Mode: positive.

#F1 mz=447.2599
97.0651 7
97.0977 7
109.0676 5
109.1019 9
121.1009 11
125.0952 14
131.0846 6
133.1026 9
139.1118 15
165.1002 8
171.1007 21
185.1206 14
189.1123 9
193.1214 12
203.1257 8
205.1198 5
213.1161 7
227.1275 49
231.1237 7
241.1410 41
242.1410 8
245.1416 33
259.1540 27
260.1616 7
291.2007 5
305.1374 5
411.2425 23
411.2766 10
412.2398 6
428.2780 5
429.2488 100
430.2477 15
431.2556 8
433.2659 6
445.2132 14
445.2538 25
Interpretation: Ion formula probably C23H35N4O5+. This scan alone may not settle the call. Confidence 0.73. tR 4.4 min.
Possible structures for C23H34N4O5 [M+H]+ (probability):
  CC(C)(C)c1ccnc(NC2COC3C(NC(=O)CC4(CC(=O)O)CCCC4)COC23)n1 24%
  not listed 76%
Fragment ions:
  m/z 97.0651 C6H9O+
  m/z 121.1009 C9H13+
  m/z 125.0952 C8H13O+
  m/z 131.0846 C10H11+
  m/z 139.1118 C9H15O+
  m/z 171.1007 C9H15O3+
  m/z 193.1214 C12H17O2+
  m/z 231.1237 C12H15N4O+
  m/z 241.1410 C11H19N3O3+•
  m/z 305.1374 C17H21O5+
  m/z 429.2488 C23H33N4O4+ (H2O lost)

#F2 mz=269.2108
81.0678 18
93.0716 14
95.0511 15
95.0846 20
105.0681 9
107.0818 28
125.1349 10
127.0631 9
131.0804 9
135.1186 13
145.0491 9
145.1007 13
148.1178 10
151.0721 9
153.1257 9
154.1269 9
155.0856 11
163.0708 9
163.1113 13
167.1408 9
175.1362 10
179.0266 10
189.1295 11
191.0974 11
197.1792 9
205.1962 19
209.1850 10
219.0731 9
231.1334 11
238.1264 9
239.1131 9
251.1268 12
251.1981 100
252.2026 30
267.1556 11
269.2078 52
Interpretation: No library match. No confident formula. tR 4.4 min.

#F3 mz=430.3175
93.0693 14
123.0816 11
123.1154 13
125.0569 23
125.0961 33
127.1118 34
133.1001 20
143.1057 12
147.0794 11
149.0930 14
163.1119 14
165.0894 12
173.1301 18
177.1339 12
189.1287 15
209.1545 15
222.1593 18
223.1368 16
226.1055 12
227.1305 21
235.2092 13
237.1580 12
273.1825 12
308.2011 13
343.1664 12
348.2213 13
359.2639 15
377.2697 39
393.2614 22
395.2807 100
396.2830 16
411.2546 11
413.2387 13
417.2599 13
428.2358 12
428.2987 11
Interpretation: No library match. No confident formula. Fragments with one fitting formula: 127.1118 C8H15O+, 125.0961 C8H13O+, 93.0693 C7H9+. tR 4.5 min.

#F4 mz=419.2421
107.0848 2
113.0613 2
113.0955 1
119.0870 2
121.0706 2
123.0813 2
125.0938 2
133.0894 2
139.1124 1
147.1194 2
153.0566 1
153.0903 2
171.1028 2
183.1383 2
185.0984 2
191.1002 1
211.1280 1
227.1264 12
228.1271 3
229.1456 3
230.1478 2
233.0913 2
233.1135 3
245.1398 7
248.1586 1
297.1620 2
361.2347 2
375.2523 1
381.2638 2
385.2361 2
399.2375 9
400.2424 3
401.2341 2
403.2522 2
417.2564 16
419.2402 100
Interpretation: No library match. No confident formula. Fragments with one fitting formula: 113.0955 C7H13O+, 107.0848 C8H11+. tR 4.5 min.

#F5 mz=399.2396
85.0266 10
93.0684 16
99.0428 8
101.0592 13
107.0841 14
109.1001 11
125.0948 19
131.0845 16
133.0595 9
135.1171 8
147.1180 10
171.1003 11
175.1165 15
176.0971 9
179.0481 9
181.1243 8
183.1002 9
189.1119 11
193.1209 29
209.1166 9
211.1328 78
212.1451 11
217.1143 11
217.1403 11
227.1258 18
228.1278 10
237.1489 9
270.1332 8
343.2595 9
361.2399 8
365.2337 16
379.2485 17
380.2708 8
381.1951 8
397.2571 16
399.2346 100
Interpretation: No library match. No confident formula. Fragments with one fitting formula: 101.0592 C5H9O2+. tR 4.4 min.

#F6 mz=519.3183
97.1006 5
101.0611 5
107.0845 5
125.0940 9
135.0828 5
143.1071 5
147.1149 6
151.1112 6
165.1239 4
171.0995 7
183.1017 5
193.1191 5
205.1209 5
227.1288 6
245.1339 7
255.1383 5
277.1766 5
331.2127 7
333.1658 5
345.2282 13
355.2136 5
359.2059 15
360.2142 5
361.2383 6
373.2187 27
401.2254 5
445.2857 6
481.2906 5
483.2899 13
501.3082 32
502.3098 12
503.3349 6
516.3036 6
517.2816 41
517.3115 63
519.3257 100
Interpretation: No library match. No confident formula. Fragments with one fitting formula: 151.1112 C10H15O+, 97.1006 C7H13+. tR 4.5 min.

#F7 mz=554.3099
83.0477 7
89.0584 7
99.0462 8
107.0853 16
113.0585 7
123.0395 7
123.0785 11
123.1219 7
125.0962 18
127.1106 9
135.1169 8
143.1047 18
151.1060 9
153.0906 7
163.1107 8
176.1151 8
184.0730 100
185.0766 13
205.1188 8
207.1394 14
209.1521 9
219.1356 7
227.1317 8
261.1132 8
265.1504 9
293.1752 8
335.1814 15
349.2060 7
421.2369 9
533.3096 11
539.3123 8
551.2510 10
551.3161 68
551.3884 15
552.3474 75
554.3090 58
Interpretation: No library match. No confident formula. Fragments with one fitting formula: 153.0906 C9H13O2+, 135.1169 C10H15+, 125.0962 C8H13O+, 107.0853 C8H11+. tR 4.4 min.

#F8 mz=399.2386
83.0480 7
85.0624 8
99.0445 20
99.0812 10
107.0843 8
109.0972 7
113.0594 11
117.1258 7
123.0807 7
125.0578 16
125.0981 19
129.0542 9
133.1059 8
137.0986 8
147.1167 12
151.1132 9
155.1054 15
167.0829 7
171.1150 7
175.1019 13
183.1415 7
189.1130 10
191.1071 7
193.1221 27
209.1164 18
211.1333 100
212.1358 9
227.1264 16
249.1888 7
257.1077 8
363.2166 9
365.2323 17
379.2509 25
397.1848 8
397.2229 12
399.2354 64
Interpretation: Ion formula probably C21H35O7+. This scan alone may not settle the call. tR 4.4 min.

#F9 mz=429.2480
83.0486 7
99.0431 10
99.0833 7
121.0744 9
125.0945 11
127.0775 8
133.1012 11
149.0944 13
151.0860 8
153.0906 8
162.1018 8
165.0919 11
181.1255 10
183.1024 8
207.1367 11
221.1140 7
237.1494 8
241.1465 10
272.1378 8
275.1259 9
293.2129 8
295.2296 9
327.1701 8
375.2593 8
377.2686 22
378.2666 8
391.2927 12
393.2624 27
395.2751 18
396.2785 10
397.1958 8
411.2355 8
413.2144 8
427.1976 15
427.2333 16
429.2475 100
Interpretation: Ion formula probably C22H37O8+. tR 4.4 min.

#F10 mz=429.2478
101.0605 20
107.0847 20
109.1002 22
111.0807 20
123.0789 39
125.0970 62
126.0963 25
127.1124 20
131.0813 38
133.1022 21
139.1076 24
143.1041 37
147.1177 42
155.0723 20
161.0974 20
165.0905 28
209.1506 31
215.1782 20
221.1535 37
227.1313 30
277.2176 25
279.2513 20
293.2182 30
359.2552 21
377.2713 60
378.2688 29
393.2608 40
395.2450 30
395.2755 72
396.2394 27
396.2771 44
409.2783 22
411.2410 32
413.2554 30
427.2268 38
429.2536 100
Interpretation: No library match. No confident formula. Fragments with one fitting formula: 165.0905 C10H13O2+, 131.0813 C5H11N2O2+, 107.0847 C8H11+. tR 4.4 min.

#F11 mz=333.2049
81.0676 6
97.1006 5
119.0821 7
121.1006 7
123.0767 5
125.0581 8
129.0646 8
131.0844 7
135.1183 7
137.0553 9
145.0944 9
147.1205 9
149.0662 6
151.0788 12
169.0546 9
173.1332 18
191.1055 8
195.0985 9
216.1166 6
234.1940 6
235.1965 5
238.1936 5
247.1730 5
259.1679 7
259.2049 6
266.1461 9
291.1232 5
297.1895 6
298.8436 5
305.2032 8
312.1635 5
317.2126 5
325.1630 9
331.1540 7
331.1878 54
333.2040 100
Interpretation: Composition C20H29O4+; not identified further. This scan alone may not settle the call. tR 4.5 min.

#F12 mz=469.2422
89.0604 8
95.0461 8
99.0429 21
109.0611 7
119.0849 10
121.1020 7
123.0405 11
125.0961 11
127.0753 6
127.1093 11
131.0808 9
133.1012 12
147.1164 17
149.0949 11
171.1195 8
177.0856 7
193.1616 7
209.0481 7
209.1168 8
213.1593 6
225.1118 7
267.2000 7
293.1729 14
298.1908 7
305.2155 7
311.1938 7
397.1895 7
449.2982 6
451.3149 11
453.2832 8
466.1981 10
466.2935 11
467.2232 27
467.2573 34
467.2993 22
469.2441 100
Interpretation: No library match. No confident formula. Fragments with one fitting formula: 147.1164 C11H15+, 133.1012 C10H13+, 131.0808 C5H11N2O2+, 127.0753 C7H11O2+, 125.0961 C8H13O+, 119.0849 C9H11+. tR 4.4 min.

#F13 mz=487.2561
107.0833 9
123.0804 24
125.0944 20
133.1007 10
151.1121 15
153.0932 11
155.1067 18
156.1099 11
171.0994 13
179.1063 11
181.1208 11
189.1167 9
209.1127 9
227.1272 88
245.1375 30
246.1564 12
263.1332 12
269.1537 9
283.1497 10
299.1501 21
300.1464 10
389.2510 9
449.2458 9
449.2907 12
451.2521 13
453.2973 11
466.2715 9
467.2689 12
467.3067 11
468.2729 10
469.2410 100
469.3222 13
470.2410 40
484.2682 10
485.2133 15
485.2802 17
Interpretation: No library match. No confident formula. Fragments with one fitting formula: 155.1067 C9H15O2+, 133.1007 C10H13+, 123.0804 C8H11O+. tR 4.4 min.

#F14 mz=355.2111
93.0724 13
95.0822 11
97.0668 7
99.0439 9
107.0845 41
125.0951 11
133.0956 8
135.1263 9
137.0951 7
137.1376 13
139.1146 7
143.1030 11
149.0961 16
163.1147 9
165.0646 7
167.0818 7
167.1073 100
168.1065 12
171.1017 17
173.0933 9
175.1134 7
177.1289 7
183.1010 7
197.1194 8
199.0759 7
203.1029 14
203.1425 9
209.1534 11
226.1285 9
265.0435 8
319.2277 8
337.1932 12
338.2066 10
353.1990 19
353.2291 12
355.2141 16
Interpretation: Ion formula probably C19H31O6+. tR 4.5 min.

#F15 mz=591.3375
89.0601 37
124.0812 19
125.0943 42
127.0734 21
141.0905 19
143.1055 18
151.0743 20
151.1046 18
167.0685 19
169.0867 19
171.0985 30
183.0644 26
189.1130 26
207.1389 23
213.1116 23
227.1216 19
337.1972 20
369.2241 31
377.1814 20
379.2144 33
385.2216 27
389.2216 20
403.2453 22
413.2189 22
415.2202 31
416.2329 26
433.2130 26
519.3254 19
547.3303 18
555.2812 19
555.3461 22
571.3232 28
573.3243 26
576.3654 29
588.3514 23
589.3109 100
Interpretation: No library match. No confident formula. Neutral losses: H2O to 573.3243. Fragments with one fitting formula: 141.0905 C8H13O2+. tR 4.4 min.

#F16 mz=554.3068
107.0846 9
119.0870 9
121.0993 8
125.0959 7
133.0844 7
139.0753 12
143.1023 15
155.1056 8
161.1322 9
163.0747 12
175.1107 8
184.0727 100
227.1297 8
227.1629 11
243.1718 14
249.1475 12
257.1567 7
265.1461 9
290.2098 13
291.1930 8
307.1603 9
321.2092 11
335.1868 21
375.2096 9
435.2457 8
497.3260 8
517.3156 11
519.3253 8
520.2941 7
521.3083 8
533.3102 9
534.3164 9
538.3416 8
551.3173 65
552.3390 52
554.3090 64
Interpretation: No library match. No confident formula. Fragments with one fitting formula: 161.1322 C12H17+, 139.0753 C8H11O2+, 125.0959 C8H13O+. tR 4.4 min.
